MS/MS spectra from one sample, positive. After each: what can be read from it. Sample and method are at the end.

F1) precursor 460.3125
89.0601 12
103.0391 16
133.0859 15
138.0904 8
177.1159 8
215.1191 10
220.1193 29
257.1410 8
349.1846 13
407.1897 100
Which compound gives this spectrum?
Fragments with one fitting formula: 103.0391 C4H7O3+, 89.0601 C4H9O2+. Formula: undetermined. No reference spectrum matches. Elutes at 216 s.

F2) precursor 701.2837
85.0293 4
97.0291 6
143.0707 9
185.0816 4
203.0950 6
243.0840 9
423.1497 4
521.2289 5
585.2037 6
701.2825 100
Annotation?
Fragments with one fitting formula: 85.0293 C4H5O2+. Formula: undetermined. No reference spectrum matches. Elutes at 168 s.

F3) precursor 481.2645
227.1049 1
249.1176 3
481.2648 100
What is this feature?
The ion is C20H42NaO11+. Another ion of the same compound would help confirm this. Elutes at 220 s.

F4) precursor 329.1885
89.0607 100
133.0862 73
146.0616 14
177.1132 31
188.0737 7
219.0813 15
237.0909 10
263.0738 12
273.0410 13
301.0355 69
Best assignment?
Fragments with one fitting formula: 89.0607 C4H9O2+. Often a marker: 89.0607 (polyethylene glycol unit); isomers are possible. Formula: undetermined. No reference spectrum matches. Elutes at 243 s.

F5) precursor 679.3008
85.0290 14 C4H5O2+
97.0293 24 C5H5O2+
113.0597 32 C6H9O2+
143.0704 100 C7H11O3+
144.0751 15
155.0698 20 C8H11O3+
185.0805 73 C9H13O4+
203.0908 68 C9H15O5+
221.1027 15 C9H17O6+
297.0915 35 C21H13O2+
Which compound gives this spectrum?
Ion C27H51O19+, likely [M+H]+ of C27H50O19; structure open. Estimated probability 0.82. Elutes at 95 s.

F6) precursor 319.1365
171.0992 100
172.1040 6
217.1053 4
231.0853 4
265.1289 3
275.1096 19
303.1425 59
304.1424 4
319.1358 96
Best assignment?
Ranked ion formulas (unconfirmed): C12H24NaO8+, score 0.12. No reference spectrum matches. Elutes at 152 s.

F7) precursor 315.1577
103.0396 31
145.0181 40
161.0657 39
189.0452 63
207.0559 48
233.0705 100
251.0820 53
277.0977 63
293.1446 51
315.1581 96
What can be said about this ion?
Fragments with one fitting formula: 103.0396 C4H7O3+. Formula: undetermined. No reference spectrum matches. Elutes at 239 s.

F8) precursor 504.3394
89.0605 50 C4H9O2+
133.0863 100 C6H13O3+
175.0548 26
177.1129 44 C8H17O4+
193.0658 61 C14H9O+
195.0618 40
219.0806 20
459.2812 28 C20H43O11+ loss of C2H7N
483.2409 63
504.3407 16 precursor
What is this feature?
Best ion formula, uncertain: C22H50NO11+. The call may need more than this one scan. Estimated probability 0.69. Elutes at 221 s.
Chance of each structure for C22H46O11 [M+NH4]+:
- CCOCCOCCOCCOCCOCCOCCOCCOCCOCCOCCO, p=0.06
- OCCOCCOCCOCCOCCCCOCCOCCOCCOCCOCCO, p=0.04
- other, p=0.90

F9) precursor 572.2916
97.0295 6 C5H5O2+
132.1025 10 C6H14NO2+
143.0703 12 C7H11O3+
210.1128 9 C11H16NO3+
230.1383 33 C11H20NO4+
248.1480 14
258.1337 47 C12H20NO5+
259.1368 7
276.1437 100 C12H22NO6+
277.1475 14
Identity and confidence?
Best ion formula, uncertain: C24H46NO14+. Estimated probability 0.75. Elutes at 167 s.

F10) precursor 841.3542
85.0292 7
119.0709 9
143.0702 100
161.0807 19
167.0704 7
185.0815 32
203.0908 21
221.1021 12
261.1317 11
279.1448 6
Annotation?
Fragments with one fitting formula: 119.0709 C5H11O3+, 85.0292 C4H5O2+. Formula: undetermined. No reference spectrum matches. Elutes at 161 s.

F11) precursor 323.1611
96.0812 3
124.0760 20 C7H10NO+ loss of C9H13NO4
136.0760 38 C8H10NO+ loss of C8H13NO4
137.0795 3
164.0710 100 C9H10NO2+ loss of C7H13NO3
165.0742 8
182.0816 12 C9H12NO3+ loss of C7H11NO2
Which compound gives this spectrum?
Best ion formula, uncertain: C16H23N2O5+. Estimated probability 0.51. Elutes at 224 s.

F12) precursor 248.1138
120.0823 12 C8H10N+ loss of C3H4N4O2
202.0735 55 C9H8N5O+ loss of C2H6O
203.0810 10
214.0737 16 C10H8N5O+ loss of CH6O
215.0801 84
216.0824 20
217.0963 38
218.1025 17
230.1039 100 C11H12N5O+ loss of H2O
248.1156 90 precursor
Best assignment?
Ion C11H14N5O2+, likely [M+H]+ of C11H13N5O2; structure open. Estimated probability 0.75. Elutes at 79 s.
Chance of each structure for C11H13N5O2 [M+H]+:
- CC(CO)c1cn2c3nc[nH]c3c(=O)n(C)c2n1 (in silico), p=0.17
- other, p=0.83

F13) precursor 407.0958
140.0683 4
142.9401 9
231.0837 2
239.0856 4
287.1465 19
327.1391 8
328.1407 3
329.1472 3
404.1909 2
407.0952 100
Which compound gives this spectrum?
Precursor loses SO3 to 327.1391. Formula: undetermined. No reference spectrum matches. Elutes at 97 s.

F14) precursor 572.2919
113.0612 11 C6H9O2+
132.1008 9
144.1004 8
210.1120 12 C11H16NO3+
230.1372 41
248.1502 12 C11H22NO5+
258.1337 42 C12H20NO5+
259.1374 15
276.1435 100 C12H22NO6+
277.1469 18
Which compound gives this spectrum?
Ion C24H46NO14+, likely [M+H]+ of C24H45NO14; structure open. Estimated probability 0.73. Elutes at 157 s.

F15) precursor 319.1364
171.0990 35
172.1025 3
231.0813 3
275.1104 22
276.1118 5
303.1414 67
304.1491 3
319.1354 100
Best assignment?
Ion C12H24NaO8+, likely [M+Na]+ of C12H24O8; structure open. Elutes at 154 s.

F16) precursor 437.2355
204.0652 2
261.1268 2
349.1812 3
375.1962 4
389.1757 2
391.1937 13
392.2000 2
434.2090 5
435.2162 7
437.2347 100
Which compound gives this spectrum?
Precursor loses C2H6O to 391.1937. Formula: undetermined. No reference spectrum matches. Elutes at 203 s.

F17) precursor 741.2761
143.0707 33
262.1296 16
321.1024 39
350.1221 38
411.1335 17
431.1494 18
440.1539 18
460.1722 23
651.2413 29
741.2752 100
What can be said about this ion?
Ranked ion formulas (unconfirmed): C33H45N2O17+, score 0.09. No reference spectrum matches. Elutes at 184 s.

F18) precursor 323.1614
96.0816 3
124.0765 23 C7H10NO+ loss of C9H13NO4
136.0763 42 C8H10NO+ loss of C8H13NO4
137.0794 4
164.0712 100 C9H10NO2+ loss of C7H13NO3
165.0738 7
182.0817 13 C9H12NO3+ loss of C7H11NO2
Which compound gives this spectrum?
Best ion formula, uncertain: C16H23N2O5+. Estimated probability 0.51. Elutes at 226 s.

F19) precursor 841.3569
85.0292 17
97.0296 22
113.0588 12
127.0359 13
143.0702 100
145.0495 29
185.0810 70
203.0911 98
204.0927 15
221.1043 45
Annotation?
Fragments with one fitting formula: 85.0292 C4H5O2+. Formula: undetermined. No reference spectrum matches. Elutes at 99 s.

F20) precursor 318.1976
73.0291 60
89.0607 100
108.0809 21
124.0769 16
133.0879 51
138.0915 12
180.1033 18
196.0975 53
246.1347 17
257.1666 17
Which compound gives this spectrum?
Fragments with one fitting formula: 89.0607 C4H9O2+, 73.0291 C3H5O2+. Often a marker: 89.0607 (polyethylene glycol unit); isomers are possible. Formula: undetermined. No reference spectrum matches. Elutes at 244 s.

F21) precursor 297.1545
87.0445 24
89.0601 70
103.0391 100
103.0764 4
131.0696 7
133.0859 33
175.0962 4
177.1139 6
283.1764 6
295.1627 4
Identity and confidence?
Reads as magnesium adduct ion (MgC10H24N3O4Na+). Estimated probability 0.57. Elutes at 172 s.

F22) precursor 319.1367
171.0988 10 C7H16NaO3+ loss of C5H8O5
187.0571 1 C6H12NaO5+ loss of C6H12O3
215.0876 2
217.1049 3 C8H18NaO5+ loss of C4H6O3
231.0854 3 C8H16NaO6+ loss of C4H8O2
261.1299 2 C10H22NaO6+ loss of C2H2O2
275.1108 11 C10H20NaO7+ loss of C2H4O
303.1402 16
304.1447 2
319.1355 100 precursor
Annotation?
Ion C12H24NaO8+, likely [M+Na]+ of C12H24O8; structure open. Estimated probability 0.89. Elutes at 160 s.

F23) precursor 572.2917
113.0592 8 C6H9O2+
132.1024 10 C6H14NO2+
143.0698 11 C7H11O3+
155.0704 6 C8H11O3+
210.1111 9
230.1382 39 C11H20NO4+
248.1499 11 C11H22NO5+
258.1340 46 C12H20NO5+
276.1437 100 C12H22NO6+
277.1490 9
What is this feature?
Ion C24H46NO14+, likely [M+H]+ of C24H45NO14; structure open. Estimated probability 0.74. Elutes at 155 s.

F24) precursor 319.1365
261.1306 33 C10H22NaO6+ loss of C2H2O2
262.1343 3
277.1299 1
319.1363 100 precursor
What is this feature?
Ion C12H24NaO8+, likely [M+Na]+ of C12H24O8; structure open. This scan alone may not settle the call. Estimated probability 0.87. Elutes at 170 s.

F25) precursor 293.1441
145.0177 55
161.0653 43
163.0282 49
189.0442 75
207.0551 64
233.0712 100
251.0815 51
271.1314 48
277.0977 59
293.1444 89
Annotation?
Reads as calcium adduct ion (CaC15H25O3+). Estimated probability 0.55. Elutes at 233 s.

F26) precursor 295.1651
83.0493 4 C5H7O+
101.0603 10 C5H9O2+ loss of C10H14N2O2
103.0393 3
121.0763 3
133.0756 19 C8H9N2+ loss of C7H14O4
177.1026 6 C10H13N2O+ loss of C5H10O3
195.1128 84 C10H15N2O2+ loss of C5H8O2
196.1159 6
197.1279 5 C10H17N2O2+ loss of C5H6O2
295.1652 100 precursor
Which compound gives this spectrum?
Best ion formula, uncertain: C15H23N2O4+. Estimated probability 0.61. Elutes at 178 s.

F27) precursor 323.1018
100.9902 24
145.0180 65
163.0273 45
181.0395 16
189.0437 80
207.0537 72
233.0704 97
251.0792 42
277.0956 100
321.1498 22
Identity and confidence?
Likely metal adduct ion. Estimated probability 0.51. Elutes at 89 s.

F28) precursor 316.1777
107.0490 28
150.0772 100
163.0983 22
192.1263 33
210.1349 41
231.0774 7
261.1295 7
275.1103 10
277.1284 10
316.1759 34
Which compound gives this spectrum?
Formula: undetermined. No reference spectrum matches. Elutes at 166 s.

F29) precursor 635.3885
87.0450 8 C4H7O2+
89.0606 65 C4H9O2+ (*CCOCCO)
90.0642 3
131.0709 6 C6H11O3+
133.0867 100 C6H13O3+ (*CCOCCOCCO)
134.0900 7
175.0973 5 C8H15O4+
177.1130 34 C8H17O4+ (*CCOCCOCCOCCO)
178.1161 3
221.1395 5 C10H21O5+ (*CCOCCOCCOCCOCCO)
What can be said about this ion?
[M+H]+ of C28H58O15, probably HO-PEG14-OH, OCCOCCOCCOCCOCCOCCOCCOCCOCCOCCOCCOCCOCCOCCO. Estimated probability 0.82. Elutes at 242 s.
Chance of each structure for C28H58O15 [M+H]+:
- HO-PEG14-OH, OCCOCCOCCOCCOCCOCCOCCOCCOCCOCCOCCOCCOCCOCCO, p=0.82
- other, p=0.18

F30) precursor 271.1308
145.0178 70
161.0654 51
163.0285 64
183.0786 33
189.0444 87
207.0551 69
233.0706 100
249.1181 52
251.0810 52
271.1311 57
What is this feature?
Reads as calcium adduct ion (CaC9H24N2O3Na+). Estimated probability 0.55. Elutes at 226 s.

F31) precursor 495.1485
117.0388 2
126.0439 3
139.0488 2
161.0652 14
183.0781 100 C11H12NaO+
185.0760 3
375.1980 13
376.1994 3
415.1924 2
495.1486 67 precursor
What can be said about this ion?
Best ion formula, uncertain: C21H28NaO12+. Another ion of the same compound would help confirm this. Estimated probability 0.60. Elutes at 193 s.

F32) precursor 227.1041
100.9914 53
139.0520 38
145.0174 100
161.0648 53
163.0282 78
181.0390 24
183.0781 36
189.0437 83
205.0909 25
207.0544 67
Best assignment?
Ranked ion formulas (unconfirmed): C10H15N2O4+, score 0.11. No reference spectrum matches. Elutes at 213 s.

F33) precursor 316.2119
81.0699 15 C6H9+
84.0820 9 C5H10N+
102.0917 100 C5H12NO+
103.0962 7
115.0392 14 C5H7O3+
123.1171 34 C9H15+ loss of C7H15NO5
128.1073 11 C7H14NO+ loss of C9H16O4
195.0907 7
225.1038 7
316.2104 16 precursor
Best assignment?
Ion C16H30NO5+, likely [M+H]+ of C16H29NO5; structure open. Estimated probability 0.88. Elutes at 183 s.
Chance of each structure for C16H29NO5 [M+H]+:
- COC(=O)CCC(=O)OCCN1C(C)(C)CC(O)CC1(C)C, p=0.11
- CC1(C)CC(OC(=O)CCCC(=O)O)CC(C)(C)N1CCO (in silico), p=0.03
- COC(=O)CCC(=O)OC1CC(C)(C)N(CCO)C(C)(C)C1 (in silico), p=0.03
- other, p=0.83

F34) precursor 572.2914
113.0601 5 C6H9O2+
132.1014 7 C6H14NO2+
143.0705 12 C7H11O3+
210.1135 6 C11H16NO3+
212.1291 5 C11H18NO3+
230.1386 27 C11H20NO4+
248.1493 13 C11H22NO5+
258.1340 27 C12H20NO5+
276.1440 100 C12H22NO6+
277.1487 14
Annotation?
Best ion formula, uncertain: C24H46NO14+. Estimated probability 0.75. Elutes at 177 s.

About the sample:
Sample origin: Homo sapiens
Mass spectrometer: maXis
Preparation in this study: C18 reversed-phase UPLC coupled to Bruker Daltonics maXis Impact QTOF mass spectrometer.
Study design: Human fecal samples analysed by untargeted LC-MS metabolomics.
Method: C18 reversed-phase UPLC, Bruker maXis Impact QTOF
Material: feces
Dataset: ONR - Human- QTOF
Tags: human, fecal
MassIVE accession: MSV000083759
